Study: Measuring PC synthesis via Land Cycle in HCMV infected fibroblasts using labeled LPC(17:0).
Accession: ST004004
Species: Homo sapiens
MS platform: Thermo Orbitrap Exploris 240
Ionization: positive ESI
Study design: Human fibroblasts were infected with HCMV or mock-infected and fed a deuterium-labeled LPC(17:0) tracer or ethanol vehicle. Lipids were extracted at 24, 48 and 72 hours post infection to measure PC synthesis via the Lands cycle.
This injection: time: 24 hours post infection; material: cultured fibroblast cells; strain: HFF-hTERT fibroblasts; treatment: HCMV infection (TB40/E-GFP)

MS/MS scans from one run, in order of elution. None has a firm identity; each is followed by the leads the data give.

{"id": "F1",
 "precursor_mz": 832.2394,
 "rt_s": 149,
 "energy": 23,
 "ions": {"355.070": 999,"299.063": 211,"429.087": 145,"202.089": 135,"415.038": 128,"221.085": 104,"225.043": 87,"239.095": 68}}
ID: Reads as siloxane background ion.

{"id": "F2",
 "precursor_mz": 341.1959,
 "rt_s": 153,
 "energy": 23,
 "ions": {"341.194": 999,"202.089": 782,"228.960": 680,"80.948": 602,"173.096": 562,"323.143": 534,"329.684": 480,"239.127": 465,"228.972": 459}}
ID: Tentative composition C18H29O6+. This ion alone may not settle the call. Much of the strong signal is not assigned to this ion.

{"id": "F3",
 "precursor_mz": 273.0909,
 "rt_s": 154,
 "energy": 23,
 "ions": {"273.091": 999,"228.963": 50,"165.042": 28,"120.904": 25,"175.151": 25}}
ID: Tentative composition C19H13O2+. A better scan would help confirm this.

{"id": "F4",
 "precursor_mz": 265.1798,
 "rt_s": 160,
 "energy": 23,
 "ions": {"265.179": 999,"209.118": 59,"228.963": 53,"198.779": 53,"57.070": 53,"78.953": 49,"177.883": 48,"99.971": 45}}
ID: The ion is C16H25O3+. A better scan would help confirm this.

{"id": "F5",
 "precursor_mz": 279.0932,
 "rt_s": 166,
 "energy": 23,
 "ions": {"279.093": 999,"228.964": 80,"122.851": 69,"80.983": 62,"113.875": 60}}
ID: Tentative composition C8H15N4O7+. The spectrum may be mixed.

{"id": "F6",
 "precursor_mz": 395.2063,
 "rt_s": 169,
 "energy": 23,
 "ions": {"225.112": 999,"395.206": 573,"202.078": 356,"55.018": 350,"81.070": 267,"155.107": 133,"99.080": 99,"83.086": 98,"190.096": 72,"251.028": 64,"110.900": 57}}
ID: Tentative composition C21H31O7+. The spectrum may be mixed.
Peak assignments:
- 395.206 = precursor
- 225.112 = C12H17O4+
- 202.078 = C16H10+•
- 155.107 = C9H15O2+
- 99.080 = C6H11O+
- 83.086 = C6H11+
- 81.070 = C6H9+
- 55.018 = C3H3O+

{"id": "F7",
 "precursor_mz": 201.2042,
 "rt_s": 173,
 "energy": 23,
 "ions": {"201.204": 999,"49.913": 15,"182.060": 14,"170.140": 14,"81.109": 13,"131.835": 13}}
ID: The ion is C12H26NO+. What was isolated is the M+1 isotope of that ion.

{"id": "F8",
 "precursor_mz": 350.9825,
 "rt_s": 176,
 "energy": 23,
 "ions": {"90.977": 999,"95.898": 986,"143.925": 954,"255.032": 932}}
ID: Reads as inorganic or metal-containing ion.

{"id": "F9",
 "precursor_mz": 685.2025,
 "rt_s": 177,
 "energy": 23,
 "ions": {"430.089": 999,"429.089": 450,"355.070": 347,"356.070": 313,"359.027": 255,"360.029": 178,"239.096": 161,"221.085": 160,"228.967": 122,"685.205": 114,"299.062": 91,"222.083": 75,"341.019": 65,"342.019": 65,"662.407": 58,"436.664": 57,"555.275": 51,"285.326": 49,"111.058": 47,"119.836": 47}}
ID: Reads as siloxane background ion.

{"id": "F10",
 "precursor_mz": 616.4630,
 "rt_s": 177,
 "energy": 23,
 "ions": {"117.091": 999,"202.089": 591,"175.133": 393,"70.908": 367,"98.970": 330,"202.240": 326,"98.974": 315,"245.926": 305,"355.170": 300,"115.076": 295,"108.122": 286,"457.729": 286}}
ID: The ion is C30H66NO11+. A better scan would help confirm this. Much of the strong signal is not assigned to this ion.

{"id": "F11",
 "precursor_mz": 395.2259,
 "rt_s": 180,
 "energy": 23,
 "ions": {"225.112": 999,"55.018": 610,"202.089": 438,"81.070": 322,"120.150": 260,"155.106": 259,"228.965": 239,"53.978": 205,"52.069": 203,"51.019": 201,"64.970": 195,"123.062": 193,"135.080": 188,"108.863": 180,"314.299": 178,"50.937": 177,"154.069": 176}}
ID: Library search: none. Formula: undetermined. The spectrum may be mixed.

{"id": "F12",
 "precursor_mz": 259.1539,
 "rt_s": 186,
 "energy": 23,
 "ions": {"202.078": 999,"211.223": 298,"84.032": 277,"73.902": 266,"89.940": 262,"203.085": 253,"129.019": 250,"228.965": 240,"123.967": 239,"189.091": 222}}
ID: The ion is C13H23O5+. A better scan would help confirm this. Much of the strong signal is not assigned to this ion.

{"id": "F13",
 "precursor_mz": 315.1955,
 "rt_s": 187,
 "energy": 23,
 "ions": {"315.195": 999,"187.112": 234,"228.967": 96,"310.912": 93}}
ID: Tentative composition C20H27O3+.
Possible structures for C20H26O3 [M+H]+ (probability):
- CC(C)c1ccc2c(c1)C(=O)CC1C(C)(C(=O)O)CCCC21C (26%)
- CCC1(CC=C2CCCc3cc(OC)ccc32)C(=O)CCC1O (4%)
- other (70%)
Peak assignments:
- 315.195 = precursor
- 187.112 = C13H15O+

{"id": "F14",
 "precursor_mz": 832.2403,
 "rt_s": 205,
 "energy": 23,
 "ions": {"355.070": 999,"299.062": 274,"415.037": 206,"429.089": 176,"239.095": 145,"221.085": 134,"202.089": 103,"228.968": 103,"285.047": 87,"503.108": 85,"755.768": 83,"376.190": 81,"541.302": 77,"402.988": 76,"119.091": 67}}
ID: Reads as siloxane background ion.

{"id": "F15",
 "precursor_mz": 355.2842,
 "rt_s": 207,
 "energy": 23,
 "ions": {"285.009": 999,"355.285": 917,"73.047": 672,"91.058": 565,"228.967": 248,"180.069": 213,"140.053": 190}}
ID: Reads as siloxane background ion.

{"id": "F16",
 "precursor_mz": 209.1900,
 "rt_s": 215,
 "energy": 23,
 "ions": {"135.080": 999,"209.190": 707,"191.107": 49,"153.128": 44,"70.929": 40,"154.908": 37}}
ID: Tentative composition C14H25O+. A better scan would help confirm this. The spectrum may be mixed.

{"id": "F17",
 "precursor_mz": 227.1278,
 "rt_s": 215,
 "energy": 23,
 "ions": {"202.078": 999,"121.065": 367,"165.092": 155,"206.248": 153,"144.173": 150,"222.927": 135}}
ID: Tentative composition C12H19O4+. This ion alone may not settle the call. Much of the strong signal is not assigned to this ion. The spectrum may be mixed.

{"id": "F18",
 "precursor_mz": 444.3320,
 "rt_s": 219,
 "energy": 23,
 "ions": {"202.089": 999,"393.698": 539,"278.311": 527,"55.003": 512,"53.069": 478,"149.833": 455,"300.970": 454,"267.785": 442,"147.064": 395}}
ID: Tentative composition C24H46NO6+. A better scan would help confirm this. Much of the strong signal is not assigned to this ion.

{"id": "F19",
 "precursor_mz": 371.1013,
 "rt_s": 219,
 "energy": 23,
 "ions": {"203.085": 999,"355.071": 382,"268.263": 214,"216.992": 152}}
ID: Reads as siloxane background ion. A better scan would help confirm this. The spectrum may be mixed.
